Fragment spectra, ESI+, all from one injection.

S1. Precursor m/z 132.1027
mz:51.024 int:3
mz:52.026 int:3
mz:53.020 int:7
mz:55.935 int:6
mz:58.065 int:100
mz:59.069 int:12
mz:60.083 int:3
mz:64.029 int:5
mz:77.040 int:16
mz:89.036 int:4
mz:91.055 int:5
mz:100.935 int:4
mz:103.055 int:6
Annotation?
The ion is C6H14NO2+. This scan alone may not settle the call. Elutes at 1.4 min.
Structure candidates, most likely first: Alanine betaine, CC(C(=O)[O-])[N+](C)(C)C as [M+H]+: 0.27; (2-methoxy-2-oxoethyl)-trimethylazanium, COC(=O)C[N+](C)(C)C as [M]+: 0.05; Beta-alanine betaine, C[N+](C)(C)CCC(=O)[O-] as [M+H]+: 0.03; (3-hydroxy-2-oxopropyl)-trimethylazanium, C[N+](C)(C)CC(=O)CO as [M]+: 0.03; other: 0.62

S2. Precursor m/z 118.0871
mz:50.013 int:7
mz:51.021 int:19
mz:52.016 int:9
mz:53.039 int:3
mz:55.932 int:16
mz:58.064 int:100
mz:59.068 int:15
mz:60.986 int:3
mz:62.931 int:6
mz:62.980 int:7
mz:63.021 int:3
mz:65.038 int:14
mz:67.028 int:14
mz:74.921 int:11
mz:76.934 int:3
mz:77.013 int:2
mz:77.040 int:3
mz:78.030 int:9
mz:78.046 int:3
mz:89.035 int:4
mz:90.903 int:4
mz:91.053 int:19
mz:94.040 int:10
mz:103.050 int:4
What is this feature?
Not annotated. Elutes at 1.5 min.

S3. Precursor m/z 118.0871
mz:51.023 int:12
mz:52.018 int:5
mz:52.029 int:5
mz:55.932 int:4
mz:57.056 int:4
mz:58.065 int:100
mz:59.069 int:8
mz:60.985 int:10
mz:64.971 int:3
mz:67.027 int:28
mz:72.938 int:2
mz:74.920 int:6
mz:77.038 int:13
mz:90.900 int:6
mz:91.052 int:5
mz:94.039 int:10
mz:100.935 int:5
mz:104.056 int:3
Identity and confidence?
Low-mass fragments fit 58.065 C3H8N+. Elutes at 1.5 min.

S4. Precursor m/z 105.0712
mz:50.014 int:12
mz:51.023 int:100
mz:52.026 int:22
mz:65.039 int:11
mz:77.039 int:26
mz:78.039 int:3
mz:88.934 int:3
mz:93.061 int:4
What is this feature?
Mass differences fit C2H4 to 77.039. Low-mass fragments fit 77.039 C6H5+, 65.039 C5H5+, 51.023 C4H3+. Elutes at 1.5 min.

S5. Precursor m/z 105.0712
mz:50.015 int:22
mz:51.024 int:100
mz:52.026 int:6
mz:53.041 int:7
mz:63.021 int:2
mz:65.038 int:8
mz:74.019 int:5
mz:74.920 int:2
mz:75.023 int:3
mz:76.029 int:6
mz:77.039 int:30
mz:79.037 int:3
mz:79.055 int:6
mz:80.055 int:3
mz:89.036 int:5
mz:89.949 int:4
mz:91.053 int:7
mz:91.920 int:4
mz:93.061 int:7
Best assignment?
Low-mass fragments fit 79.055 C6H7+, 77.039 C6H5+, 51.024 C4H3+. Elutes at 1.5 min.

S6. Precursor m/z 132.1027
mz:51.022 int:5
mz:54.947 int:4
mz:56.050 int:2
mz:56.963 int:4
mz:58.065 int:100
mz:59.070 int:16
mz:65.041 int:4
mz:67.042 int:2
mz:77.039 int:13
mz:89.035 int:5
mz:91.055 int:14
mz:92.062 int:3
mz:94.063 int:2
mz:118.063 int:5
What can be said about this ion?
The ion is C6H14NO2+. This scan alone may not settle the call. Elutes at 1.5 min.
Structure candidates, most likely first: Alanine betaine, CC(C(=O)[O-])[N+](C)(C)C as [M+H]+: 0.30; (2-methoxy-2-oxoethyl)-trimethylazanium, COC(=O)C[N+](C)(C)C as [M]+: 0.06; Beta-alanine betaine, C[N+](C)(C)CCC(=O)[O-] as [M+H]+: 0.04; (3-hydroxy-2-oxopropyl)-trimethylazanium, C[N+](C)(C)CC(=O)CO as [M]+: 0.03; other: 0.57

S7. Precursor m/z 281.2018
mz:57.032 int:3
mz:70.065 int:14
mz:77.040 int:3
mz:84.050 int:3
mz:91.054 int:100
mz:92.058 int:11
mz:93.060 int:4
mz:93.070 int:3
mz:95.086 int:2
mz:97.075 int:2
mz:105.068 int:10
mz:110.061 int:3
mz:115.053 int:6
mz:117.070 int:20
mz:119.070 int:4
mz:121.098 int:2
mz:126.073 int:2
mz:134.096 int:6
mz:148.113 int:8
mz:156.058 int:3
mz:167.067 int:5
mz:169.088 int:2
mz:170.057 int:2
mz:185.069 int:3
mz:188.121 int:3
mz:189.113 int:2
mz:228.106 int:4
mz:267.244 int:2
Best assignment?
Best ion formula, uncertain: C19H25N2+. Elutes at 1.5 min.

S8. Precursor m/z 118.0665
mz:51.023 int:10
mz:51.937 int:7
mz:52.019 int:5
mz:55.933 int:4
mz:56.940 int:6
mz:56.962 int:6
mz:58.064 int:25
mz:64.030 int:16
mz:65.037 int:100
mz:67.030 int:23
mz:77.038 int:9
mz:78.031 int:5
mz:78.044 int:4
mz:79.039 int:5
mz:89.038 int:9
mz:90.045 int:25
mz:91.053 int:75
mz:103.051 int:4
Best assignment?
Low-mass fragments fit 58.064 C3H8N+, 52.019 C3H2N+. Elutes at 1.6 min.

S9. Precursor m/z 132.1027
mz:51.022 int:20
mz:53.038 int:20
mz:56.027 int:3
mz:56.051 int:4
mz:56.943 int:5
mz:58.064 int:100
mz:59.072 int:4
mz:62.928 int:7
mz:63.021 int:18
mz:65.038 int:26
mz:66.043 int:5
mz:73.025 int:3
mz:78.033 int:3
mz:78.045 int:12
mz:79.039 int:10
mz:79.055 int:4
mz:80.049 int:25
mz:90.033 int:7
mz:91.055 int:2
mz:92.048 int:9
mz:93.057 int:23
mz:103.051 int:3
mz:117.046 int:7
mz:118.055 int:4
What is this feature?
The ion is C6H14NO2+. This scan alone may not settle the call. Elutes at 1.6 min.

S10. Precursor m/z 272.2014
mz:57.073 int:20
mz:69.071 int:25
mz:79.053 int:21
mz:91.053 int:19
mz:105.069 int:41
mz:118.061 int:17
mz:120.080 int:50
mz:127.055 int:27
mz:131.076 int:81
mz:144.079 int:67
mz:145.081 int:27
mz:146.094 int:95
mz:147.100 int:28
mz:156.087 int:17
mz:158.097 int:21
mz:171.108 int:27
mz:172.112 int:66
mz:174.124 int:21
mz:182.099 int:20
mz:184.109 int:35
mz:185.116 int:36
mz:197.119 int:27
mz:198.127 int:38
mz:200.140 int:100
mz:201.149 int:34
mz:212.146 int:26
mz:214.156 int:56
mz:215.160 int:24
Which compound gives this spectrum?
Best ion formula, uncertain: C18H26NO+. This scan alone may not settle the call. Some main peaks are unassigned, so the spectrum may be mixed. Elutes at 1.6 min.

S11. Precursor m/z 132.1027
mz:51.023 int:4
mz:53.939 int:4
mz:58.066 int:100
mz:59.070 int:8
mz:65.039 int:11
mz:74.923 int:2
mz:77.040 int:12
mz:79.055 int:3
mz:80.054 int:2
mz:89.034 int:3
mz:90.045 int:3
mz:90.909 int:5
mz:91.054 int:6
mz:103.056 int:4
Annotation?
Best ion formula, uncertain: C6H14NO2+. This scan alone may not settle the call. Elutes at 1.6 min.

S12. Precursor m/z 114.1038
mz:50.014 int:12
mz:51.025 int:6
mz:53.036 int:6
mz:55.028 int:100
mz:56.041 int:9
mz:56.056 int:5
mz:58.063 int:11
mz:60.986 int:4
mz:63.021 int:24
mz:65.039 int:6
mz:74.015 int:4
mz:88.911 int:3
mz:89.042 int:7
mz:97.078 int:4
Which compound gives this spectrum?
Low-mass fragments fit 55.028 C2H3N2+. Elutes at 1.7 min.

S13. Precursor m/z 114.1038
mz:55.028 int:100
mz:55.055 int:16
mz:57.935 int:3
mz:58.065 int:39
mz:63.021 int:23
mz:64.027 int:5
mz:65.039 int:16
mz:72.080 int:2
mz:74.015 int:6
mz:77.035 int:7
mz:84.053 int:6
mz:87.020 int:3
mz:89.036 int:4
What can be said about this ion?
Low-mass fragments fit 58.065 C3H8N+, 55.055 C4H7+, 55.028 C2H3N2+. Elutes at 1.7 min.

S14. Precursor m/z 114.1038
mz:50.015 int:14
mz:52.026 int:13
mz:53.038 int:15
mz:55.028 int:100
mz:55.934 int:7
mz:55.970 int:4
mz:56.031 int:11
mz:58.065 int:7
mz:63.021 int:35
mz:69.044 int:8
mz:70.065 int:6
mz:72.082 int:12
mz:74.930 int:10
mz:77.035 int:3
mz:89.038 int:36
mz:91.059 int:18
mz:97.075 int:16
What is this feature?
Low-mass fragments fit 70.065 C4H8N+, 69.044 C3H5N2+, 58.065 C3H8N+. Elutes at 1.7 min.

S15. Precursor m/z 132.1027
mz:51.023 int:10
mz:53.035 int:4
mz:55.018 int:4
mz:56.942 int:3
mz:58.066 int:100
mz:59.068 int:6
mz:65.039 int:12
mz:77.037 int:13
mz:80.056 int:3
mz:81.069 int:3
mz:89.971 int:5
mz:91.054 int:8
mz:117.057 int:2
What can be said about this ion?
The ion is C6H14NO2+. This scan alone may not settle the call. Elutes at 1.7 min.

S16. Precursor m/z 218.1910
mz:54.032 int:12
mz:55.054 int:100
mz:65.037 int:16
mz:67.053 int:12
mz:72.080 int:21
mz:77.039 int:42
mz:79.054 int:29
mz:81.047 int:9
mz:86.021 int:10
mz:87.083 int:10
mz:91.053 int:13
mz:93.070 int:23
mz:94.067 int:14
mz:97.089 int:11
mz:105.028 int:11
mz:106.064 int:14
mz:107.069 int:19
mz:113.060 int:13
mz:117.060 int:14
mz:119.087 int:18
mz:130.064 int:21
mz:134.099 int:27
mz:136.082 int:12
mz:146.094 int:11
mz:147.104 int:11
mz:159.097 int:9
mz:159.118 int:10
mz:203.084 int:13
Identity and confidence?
Mass differences fit C3H9N to 159.118. Low-mass fragments fit 93.070 C7H9+, 77.039 C6H5+, 72.080 C4H10N+, 55.054 C4H7+. Ranked ion formulas (unconfirmed): C15H24N+ 0.35. Elutes at 1.7 min.

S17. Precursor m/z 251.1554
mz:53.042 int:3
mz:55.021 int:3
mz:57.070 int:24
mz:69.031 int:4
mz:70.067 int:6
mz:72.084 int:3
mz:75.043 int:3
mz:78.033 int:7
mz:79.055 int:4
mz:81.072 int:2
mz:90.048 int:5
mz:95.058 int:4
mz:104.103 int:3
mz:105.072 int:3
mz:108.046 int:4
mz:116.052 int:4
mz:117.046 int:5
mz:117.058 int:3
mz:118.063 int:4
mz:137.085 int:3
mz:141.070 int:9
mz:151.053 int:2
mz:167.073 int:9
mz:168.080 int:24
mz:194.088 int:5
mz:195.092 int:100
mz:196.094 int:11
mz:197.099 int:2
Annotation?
Mass differences fit C4H8 to 195.092. Low-mass fragments fit 141.070 C11H9+, 57.070 C4H9+. Ranked ion formulas (unconfirmed): C17H19N2+ 0.29. Elutes at 1.7 min.

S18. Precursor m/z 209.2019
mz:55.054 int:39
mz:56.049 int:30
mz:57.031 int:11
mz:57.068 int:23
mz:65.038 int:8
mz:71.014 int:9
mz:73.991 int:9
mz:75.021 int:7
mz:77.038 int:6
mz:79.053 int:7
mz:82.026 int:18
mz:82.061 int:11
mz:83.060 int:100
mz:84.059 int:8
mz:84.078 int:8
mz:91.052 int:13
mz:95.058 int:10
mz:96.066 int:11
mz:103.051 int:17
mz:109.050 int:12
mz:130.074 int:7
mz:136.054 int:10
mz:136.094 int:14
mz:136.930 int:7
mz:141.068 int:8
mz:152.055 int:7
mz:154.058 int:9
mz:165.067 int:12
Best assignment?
Best ion formula, uncertain: C13H25N2+. Elutes at 1.7 min.
Structure candidates for C13H25N2 [M]+, most likely first: 1-methyl-3-nonylimidazol-1-ium, CCCCCCCCCn1cc[n+](C)c1: 0.13; other: 0.87

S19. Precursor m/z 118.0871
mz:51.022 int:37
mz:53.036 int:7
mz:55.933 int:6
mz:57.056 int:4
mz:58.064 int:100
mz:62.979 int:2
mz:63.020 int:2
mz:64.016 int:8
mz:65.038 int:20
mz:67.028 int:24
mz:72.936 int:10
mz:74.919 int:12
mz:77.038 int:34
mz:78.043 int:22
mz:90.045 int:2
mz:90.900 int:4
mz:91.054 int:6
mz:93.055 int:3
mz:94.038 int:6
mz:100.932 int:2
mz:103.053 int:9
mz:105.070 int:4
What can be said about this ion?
No annotation. Elutes at 1.7 min.

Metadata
Species named by the depositors: Marine sponges, algae and tunicates
Study design: The study prioritised one sponge extract containing a new alkaloid family.
Extract: n-BuOH partition of EtOH extract
Method: UPLC-QTOF MS/MS, Agilent 6545
Material: marine sponge n-BuOH extract
Project: Marine Specimens Lab
